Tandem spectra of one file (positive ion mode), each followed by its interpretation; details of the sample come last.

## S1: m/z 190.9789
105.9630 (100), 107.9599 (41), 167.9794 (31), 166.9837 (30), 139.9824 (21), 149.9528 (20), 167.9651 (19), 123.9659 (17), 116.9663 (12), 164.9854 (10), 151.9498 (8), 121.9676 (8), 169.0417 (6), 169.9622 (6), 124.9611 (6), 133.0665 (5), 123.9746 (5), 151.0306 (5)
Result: Likely inorganic or metal-containing ion. RT 6 s.

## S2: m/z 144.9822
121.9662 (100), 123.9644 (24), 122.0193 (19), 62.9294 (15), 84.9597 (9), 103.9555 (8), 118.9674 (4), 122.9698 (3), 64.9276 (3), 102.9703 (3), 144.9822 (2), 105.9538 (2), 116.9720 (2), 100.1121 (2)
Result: Likely inorganic or metal-containing ion. RT 7 s.

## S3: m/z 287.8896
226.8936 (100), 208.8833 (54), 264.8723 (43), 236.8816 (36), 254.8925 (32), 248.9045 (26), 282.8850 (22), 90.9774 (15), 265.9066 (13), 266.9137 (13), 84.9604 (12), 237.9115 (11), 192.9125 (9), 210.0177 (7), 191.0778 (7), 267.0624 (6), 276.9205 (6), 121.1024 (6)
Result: Likely inorganic or metal-containing ion. RT 11 s.

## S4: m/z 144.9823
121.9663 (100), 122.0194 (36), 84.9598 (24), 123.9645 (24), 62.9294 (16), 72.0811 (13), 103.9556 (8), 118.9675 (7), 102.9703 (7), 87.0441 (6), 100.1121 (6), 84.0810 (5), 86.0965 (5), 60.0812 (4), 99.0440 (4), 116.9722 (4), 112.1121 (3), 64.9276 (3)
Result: Likely inorganic or metal-containing ion. RT 47 s.

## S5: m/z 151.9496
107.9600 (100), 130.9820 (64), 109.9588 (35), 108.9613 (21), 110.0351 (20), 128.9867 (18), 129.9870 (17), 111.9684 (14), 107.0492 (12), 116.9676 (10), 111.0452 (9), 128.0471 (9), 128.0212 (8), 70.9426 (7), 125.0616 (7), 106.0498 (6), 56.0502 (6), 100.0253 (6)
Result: Likely inorganic or metal-containing ion. A better scan would help confirm this. RT 49 s.

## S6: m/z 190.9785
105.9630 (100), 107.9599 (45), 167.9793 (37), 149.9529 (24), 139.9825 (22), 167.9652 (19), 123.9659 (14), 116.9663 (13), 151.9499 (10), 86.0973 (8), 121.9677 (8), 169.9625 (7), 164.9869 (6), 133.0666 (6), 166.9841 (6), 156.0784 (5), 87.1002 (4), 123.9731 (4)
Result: Likely inorganic or metal-containing ion. RT 52 s.

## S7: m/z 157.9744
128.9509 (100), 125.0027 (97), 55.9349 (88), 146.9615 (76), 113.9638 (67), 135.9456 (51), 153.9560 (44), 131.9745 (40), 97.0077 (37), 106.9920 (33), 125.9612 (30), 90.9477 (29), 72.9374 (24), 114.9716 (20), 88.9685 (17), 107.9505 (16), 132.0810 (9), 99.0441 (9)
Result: Likely inorganic or metal-containing ion. RT 65 s.

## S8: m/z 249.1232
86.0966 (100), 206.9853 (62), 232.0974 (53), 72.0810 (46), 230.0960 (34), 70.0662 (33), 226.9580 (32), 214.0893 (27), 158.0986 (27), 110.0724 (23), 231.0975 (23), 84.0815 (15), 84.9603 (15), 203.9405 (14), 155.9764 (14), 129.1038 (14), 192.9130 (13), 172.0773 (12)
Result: Composition C13H17N2O3+; not identified further. RT 92 s.

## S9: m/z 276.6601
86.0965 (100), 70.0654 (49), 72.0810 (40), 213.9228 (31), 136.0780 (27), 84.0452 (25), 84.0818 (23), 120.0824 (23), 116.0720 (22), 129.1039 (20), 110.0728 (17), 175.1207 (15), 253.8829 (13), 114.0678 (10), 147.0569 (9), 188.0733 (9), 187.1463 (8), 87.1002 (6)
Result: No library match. No confident formula. Fragments with one fitting formula: 72.0810 C4H10N+, 70.0654 C4H8N+. RT 99 s.

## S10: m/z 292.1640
86.0974 (100, C5H12N+), 188.0739 (70), 252.9783 (67), 168.1022 (66, C9H14NO2+ (C4H9N2NaO lost)), 70.0655 (61, C4H8N+), 83.0858 (57, C6H11+), 72.0818 (40, C4H10N+), 205.1007 (37), 251.9728 (36), 208.9851 (36), 250.9762 (24), 129.1043 (22), 84.0817 (22, C5H10N+), 120.0826 (20), 207.9862 (20), 126.0233 (17), 110.0722 (15, C5H8N3+ (C8H15NaO3 lost)), 111.0814 (15, C7H11O+ (C6H12N3NaO2 lost))
Result: Best ion formula, uncertain: C13H23N3NaO3+. This ion alone may not settle the call. RT 100 s.

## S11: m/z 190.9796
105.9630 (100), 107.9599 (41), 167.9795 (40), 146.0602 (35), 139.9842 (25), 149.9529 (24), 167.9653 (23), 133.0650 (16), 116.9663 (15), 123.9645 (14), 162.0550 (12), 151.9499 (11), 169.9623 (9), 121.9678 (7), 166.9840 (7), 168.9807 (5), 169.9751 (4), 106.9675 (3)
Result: Likely inorganic or metal-containing ion. RT 102 s.

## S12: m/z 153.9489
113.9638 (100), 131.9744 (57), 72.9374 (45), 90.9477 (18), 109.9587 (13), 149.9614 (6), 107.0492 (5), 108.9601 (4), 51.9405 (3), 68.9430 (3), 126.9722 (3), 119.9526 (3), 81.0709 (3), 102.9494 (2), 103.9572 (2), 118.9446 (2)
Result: Likely inorganic or metal-containing ion. RT 103 s.

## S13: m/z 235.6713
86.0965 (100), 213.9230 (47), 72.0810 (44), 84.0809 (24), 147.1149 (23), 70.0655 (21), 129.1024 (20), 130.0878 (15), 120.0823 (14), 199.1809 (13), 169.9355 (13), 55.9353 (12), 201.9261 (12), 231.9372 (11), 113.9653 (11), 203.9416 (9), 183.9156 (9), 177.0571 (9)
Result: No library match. No confident formula. RT 108 s.

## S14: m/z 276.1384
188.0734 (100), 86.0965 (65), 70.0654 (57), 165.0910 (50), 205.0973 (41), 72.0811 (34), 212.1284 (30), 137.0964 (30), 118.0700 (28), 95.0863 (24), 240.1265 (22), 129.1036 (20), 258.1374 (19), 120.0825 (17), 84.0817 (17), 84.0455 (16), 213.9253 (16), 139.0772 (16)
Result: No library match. No confident formula. Fragments with one fitting formula: 137.0964 C9H13O+, 95.0863 C7H11+, 86.0965 C5H12N+, 84.0817 C5H10N+, 72.0811 C4H10N+, 70.0654 C4H8N+. RT 108 s.

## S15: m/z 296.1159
120.0809 (100, C8H10N+ (C3H12O6S lost)), 126.0222 (66, C2H8NO3S+ (C9H14O3 lost)), 250.1103 (65, C10H20NO4S+ (CH2O2 lost)), 86.0965 (56, C5H12N+), 97.1012 (54, C7H13+ (C4H9NO6S lost)), 70.0654 (32, C4H8N+), 84.0808 (27, C5H10N+), 278.1050 (23, C11H20NO5S+ (H2O lost)), 72.0816 (20, C4H10N+), 136.0777 (15), 125.0976 (14), 110.0724 (14), 129.1040 (12), 130.0881 (12), 55.0551 (11, C4H7+), 69.0707 (10, C5H9+), 251.1178 (9), 85.0401 (5)
Result: C11H22NO6S+; most likely C11H21NO6S as [M+H]+. No structure assigned. RT 115 s.
Candidates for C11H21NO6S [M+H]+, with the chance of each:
  CC(CCCC(C)C(=O)NCCS(=O)(=O)O)C(=O)O (in silico) (0.12)
  something else (0.88)

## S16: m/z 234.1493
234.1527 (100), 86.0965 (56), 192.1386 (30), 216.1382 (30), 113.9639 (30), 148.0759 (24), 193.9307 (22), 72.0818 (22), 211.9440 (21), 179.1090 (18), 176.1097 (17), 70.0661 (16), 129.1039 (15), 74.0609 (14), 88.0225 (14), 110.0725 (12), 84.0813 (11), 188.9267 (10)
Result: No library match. Ranked ion formulas (unconfirmed): C14H20NO2+ (53% of fragment height). The first would be C14H19NO2 as [M+H]+. Assuming C14H20NO2+: fragments: 216.1382 C14H18NO+, 192.1386 C12H18NO+, 148.0759 C9H10NO+, 86.0965 C5H12N+, 84.0813 C5H10N+, 74.0609 C3H8NO+, 72.0818 C4H10N+, 70.0661 C4H8N+. Precursor loses H2O to 216.1382, C2H2O to 192.1386. RT 119 s.

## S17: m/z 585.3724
102.0914 (100, C5H12NO+), 202.1079 (27, C9H16NO4+), 585.3724 (23, precursor), 70.0654 (19, C4H8N+), 123.1169 (18, C9H15+), 86.0964 (14, C5H12N+), 84.0817 (14, C5H10N+), 284.1901 (9), 72.0816 (7, C4H10N+), 103.0953 (4), 128.1084 (3), 84.0451 (3), 385.2739 (3), 136.0766 (3), 215.1400 (3), 129.1035 (3), 81.0705 (2), 184.1715 (2)
Result: Best ion formula, uncertain: C30H53N2O9+. RT 128 s.
Candidates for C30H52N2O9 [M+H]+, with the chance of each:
  CC1(C)CC(OC(=O)CCC(=O)OC2CC(C)(C)N(CCOC(=O)CCC(=O)O)C(C)(C)C2)CC(C)(C)N1CCO (in silico) (0.10)
  something else (0.90)

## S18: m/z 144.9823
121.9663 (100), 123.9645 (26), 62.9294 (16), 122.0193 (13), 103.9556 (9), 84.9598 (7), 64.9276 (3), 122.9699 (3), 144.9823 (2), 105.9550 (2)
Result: Likely inorganic or metal-containing ion. RT 129 s.

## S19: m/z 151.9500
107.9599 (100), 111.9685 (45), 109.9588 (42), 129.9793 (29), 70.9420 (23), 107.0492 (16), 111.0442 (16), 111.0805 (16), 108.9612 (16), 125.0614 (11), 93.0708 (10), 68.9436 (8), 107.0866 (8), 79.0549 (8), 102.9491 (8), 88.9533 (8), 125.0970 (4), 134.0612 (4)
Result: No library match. No confident formula. Precursor loses CO2 to 107.9599. RT 135 s.

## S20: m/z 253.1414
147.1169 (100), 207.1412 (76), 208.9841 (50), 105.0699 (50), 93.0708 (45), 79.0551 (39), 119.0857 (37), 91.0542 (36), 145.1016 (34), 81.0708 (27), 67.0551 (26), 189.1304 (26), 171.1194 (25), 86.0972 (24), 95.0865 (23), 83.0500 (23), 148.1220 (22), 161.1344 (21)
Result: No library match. No confident formula. Fragments with one fitting formula: 95.0865 C7H11+, 86.0972 C5H12N+, 83.0500 C5H7O+, 81.0708 C6H9+, 67.0551 C5H7+. RT 145 s.

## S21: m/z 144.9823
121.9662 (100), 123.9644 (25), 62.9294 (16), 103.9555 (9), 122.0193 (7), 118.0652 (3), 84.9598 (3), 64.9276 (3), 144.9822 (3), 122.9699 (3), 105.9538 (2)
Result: Likely inorganic or metal-containing ion. RT 160 s.

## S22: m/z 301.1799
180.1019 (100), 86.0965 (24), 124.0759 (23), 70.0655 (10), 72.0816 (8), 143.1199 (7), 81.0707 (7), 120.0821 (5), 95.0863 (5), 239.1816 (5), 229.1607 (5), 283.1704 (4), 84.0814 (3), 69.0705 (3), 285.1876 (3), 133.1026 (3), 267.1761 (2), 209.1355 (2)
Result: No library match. No confident formula. Fragments with one fitting formula: 95.0863 C7H11+, 86.0965 C5H12N+, 81.0707 C6H9+, 72.0816 C4H10N+, 70.0655 C4H8N+. RT 161 s.

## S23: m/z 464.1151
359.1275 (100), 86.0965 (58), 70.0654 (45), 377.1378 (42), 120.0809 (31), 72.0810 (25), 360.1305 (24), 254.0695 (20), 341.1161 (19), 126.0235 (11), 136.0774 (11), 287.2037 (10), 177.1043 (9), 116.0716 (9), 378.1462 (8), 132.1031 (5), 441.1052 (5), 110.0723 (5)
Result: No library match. No confident formula. Fragments with one fitting formula: 120.0809 C8H10N+, 116.0716 C5H10NO2+, 86.0965 C5H12N+, 72.0810 C4H10N+, 70.0654 C4H8N+. RT 168 s.

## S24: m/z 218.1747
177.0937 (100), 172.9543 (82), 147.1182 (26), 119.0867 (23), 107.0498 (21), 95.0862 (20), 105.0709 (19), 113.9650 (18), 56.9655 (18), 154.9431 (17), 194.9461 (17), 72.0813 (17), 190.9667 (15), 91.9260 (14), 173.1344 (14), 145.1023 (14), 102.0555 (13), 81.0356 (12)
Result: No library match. No confident formula. Fragments with one fitting formula: 102.0555 C4H8NO2+, 72.0813 C4H10N+. RT 170 s.

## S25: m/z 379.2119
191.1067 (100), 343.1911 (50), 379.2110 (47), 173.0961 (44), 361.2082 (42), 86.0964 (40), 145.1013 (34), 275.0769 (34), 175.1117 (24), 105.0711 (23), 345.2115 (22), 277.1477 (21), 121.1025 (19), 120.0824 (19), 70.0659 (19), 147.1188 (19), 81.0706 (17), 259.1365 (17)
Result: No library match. No confident formula. Precursor loses 2 H2O to 343.1911. Fragments with one fitting formula: 145.1013 C11H13+, 86.0964 C5H12N+, 81.0706 C6H9+, 70.0659 C4H8N+. RT 180 s.

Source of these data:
Species: Mus musculus
Instrument: Q-Exactive
Preparation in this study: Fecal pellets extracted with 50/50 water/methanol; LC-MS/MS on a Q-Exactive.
Material: feces
Cage: 4
Latitude and longitude as deposited: 32.84 N, 117.26 W
Genotype: LDLR knockout
Dose: 8 weeks
Extract: 50/50 water/methanol
Treatment: room air control
Medium: high-fat diet
Time: collection 8
Setting: On counter
Data set: Mouse Fecal Metabolites
Accession: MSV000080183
